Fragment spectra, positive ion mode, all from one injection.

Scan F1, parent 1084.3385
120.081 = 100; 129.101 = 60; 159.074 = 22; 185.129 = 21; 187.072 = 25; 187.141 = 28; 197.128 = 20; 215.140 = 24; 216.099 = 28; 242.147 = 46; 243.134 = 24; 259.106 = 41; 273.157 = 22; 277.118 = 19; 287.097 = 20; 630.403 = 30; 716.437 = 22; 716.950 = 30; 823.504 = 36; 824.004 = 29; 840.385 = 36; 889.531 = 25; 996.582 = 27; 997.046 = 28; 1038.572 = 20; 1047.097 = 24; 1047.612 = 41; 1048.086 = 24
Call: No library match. No confident formula. Small ions: 120.081 C8H10N+. Retention time: 409 s.

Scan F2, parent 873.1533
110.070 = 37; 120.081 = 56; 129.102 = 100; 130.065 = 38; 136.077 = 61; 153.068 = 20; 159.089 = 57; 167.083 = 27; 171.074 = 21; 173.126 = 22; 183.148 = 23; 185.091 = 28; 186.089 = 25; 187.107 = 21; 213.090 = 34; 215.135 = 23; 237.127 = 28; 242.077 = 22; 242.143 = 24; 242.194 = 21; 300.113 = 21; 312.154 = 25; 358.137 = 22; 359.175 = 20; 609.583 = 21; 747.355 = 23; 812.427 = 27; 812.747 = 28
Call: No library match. No confident formula. Small ions: 130.065 C9H8N+, 120.081 C8H10N+. Retention time: 409 s.

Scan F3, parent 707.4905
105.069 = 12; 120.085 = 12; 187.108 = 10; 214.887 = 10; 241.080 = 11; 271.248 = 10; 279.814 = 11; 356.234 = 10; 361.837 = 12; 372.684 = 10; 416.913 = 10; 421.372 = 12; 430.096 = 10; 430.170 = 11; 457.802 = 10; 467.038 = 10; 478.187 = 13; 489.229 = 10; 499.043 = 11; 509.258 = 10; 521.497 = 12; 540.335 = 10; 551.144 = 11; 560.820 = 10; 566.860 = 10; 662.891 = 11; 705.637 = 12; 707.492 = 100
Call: Tentative composition C39H73NaO7P+. This ion alone may not settle the call. Retention time: 591 s.

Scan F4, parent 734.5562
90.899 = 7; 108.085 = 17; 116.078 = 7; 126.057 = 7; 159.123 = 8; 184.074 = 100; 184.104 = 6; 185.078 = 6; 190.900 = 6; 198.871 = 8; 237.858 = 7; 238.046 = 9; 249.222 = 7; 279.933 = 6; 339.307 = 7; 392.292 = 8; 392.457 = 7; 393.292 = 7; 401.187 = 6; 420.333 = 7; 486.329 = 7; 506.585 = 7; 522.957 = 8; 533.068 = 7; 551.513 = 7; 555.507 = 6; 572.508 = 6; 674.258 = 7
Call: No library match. No confident formula. Small ions: 159.123 C6H15N4O+. Retention time: 756 s.

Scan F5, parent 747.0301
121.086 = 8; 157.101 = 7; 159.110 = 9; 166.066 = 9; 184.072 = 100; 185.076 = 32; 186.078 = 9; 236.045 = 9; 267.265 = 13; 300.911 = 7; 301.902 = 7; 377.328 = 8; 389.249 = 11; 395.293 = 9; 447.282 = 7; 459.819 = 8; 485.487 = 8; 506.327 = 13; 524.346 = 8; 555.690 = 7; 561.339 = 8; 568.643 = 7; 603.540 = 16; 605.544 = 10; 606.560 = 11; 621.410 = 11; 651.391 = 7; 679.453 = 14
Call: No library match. No confident formula. Small ions: 157.101 C12H13+, 121.086 C5H13O3+. Retention time: 748 s.

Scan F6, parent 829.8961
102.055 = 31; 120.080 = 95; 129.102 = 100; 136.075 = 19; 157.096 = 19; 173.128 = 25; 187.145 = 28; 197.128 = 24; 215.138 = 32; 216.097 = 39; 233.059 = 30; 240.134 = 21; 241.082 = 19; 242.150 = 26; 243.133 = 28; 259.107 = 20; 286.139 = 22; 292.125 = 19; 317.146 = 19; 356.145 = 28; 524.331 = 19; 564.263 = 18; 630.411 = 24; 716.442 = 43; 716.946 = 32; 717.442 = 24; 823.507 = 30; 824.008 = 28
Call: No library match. No confident formula. Small ions: 120.080 C8H10N+, 102.055 C4H8NO2+. Retention time: 409 s.

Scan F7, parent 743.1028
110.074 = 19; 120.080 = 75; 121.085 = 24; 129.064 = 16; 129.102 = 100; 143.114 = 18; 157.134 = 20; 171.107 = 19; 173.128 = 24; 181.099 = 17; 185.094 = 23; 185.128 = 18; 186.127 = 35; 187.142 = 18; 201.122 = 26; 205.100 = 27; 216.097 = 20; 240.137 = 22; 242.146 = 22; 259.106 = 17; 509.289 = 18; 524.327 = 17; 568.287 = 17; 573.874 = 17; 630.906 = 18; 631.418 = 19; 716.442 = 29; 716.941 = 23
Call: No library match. No confident formula. Small ions: 157.134 C8H17N2O+. Retention time: 404 s.

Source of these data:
Organism: Homo sapiens
Mass spectrometer: maXis
Preparation in this study: 2013 protocol into aqueous and organic fractions; UPLC-QTOF MS on a maXis instrument.
Run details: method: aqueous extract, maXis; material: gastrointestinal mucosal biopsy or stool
Dataset: Human dataset
Accession: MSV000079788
